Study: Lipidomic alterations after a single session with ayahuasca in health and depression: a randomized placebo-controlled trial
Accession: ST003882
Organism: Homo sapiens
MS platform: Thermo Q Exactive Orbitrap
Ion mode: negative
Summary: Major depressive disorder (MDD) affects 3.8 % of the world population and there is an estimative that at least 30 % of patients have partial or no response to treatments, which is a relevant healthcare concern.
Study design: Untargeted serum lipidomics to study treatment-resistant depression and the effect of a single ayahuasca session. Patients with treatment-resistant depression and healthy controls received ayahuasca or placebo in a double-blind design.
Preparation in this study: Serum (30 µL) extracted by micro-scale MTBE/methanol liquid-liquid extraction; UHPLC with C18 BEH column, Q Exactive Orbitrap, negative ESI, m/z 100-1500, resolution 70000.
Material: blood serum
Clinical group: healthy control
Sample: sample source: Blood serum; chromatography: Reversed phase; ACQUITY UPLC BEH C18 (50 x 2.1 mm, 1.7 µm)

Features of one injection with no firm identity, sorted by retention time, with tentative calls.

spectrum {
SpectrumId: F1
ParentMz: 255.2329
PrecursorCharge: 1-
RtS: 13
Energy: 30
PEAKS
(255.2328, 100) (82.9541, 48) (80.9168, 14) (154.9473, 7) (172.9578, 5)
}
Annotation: Likely formula C16H32O2 ([M-H]-, ion C16H31O2-).

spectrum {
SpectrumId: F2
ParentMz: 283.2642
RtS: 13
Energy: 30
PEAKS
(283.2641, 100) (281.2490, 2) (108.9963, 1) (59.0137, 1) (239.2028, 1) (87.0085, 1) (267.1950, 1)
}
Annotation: Likely formula C18H36O2 ([M-H]-, ion C18H35O2-).

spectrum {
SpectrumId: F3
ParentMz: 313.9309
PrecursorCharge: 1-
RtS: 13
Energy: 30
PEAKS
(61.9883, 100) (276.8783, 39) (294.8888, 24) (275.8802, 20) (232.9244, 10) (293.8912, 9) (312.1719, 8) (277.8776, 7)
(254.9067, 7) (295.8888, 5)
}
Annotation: Reads as inorganic or metal-containing ion. Confidence 0.80.
